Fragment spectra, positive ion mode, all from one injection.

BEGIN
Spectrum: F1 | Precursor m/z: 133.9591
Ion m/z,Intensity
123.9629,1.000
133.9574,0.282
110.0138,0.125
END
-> Reads as inorganic or metal-containing ion. A better scan would help confirm this. Retention time: 801 s.

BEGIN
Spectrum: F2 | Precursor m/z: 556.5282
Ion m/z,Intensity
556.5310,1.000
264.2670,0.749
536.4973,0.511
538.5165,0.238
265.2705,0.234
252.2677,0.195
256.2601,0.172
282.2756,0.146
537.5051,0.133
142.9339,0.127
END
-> Composition C34H70NO4+; not identified further. A better scan would help confirm this. Retention time: 802 s.

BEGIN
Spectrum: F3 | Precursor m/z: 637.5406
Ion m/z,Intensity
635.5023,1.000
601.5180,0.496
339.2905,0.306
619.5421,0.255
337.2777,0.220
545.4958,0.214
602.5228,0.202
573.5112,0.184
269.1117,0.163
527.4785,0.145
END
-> Best ion formula, uncertain: C39H73O6+. Some main peaks are unassigned, so the spectrum may be mixed. Retention time: 802 s.

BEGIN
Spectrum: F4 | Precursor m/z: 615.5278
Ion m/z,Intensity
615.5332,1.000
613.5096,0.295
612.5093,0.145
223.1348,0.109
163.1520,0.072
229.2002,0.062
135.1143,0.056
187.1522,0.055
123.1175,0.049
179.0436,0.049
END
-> Unassigned. Retention time: 803 s.

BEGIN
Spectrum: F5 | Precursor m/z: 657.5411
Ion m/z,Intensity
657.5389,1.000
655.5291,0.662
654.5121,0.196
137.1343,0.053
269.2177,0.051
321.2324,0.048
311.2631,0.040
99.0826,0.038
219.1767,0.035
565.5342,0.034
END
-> Best ion formula, uncertain: C40H74NaO5+. A better scan would help confirm this. Retention time: 804 s.

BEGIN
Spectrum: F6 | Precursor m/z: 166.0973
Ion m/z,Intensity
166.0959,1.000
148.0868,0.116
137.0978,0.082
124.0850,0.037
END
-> Best ion formula, uncertain: C8H12N3O+. Retention time: 805 s.

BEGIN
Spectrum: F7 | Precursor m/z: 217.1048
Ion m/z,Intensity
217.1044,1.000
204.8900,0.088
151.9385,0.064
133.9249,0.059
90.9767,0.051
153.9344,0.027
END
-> Reads as inorganic or metal-containing ion. A better scan would help confirm this. Retention time: 807 s.

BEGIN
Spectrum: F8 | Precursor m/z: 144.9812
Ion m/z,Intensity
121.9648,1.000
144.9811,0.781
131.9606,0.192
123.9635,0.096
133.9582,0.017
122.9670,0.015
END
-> Reads as inorganic or metal-containing ion. Retention time: 808 s.

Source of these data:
Species: Mus musculus
Acquired on: maXis
This injection: antibiotics: none; time: 6 months; material: feces; method: reverse phase C18, ESI positive, maXis Impact HD; genotype: Iga knockout; treatment: high-fat diet; health: NASH, obesity, no IgA; extract: ethanol-water (9:1); strain: C57Bl/6
Dataset: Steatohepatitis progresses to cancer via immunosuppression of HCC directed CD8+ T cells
